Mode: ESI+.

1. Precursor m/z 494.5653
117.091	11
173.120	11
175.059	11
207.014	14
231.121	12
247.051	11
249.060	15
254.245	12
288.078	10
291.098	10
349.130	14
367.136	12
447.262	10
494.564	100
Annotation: Best ion formula, uncertain: C34H72N+. RT = 9.4 min

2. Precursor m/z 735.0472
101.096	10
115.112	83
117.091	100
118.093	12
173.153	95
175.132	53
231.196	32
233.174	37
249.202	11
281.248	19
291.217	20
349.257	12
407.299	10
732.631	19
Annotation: Formula: undetermined. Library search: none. RT = 9.6 min

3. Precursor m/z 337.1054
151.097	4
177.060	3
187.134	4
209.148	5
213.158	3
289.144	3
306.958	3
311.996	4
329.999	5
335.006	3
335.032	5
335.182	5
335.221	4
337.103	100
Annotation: Best ion formula, uncertain: C18H18NaO5+. This ion alone may not settle the call. RT = 9.7 min

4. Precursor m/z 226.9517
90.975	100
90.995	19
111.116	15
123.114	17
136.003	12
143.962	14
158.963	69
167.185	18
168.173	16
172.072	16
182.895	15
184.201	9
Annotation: Reads as salt cluster ion (C3H3O6Na4+). A better scan would help confirm this. RT = 10.0 min

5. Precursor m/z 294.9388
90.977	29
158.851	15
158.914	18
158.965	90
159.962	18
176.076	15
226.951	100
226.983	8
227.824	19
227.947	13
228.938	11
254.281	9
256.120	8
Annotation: Likely inorganic or metal-containing ion. RT = 10.0 min

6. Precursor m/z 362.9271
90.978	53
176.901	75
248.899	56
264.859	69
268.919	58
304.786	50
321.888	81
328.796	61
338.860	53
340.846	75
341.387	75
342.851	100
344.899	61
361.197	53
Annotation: Likely inorganic or metal-containing ion. A better scan would help confirm this. RT = 10.0 min

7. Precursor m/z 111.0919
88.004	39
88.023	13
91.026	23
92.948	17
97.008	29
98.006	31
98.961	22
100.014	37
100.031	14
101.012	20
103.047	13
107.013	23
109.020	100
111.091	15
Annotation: Best ion formula, uncertain: C6H11N2+. A better scan would help confirm this. Some main peaks are unassigned, so the spectrum may be mixed. RT = 10.0 min

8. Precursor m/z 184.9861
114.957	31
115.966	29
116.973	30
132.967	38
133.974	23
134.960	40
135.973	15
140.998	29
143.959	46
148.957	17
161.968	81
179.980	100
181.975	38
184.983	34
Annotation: Likely inorganic or metal-containing ion. A better scan would help confirm this. RT = 10.0 min

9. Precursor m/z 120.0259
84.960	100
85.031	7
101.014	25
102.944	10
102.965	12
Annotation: Likely inorganic or metal-containing ion. RT = 10.0 min

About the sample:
Organism listed for the study: Homo sapiens
MS platform: maXis
Sample metadata: time: Week 11; method: reverse phase C18, positive ESI, Maxis Impact II; material: shirt swab
Project: Lululemon clothes study
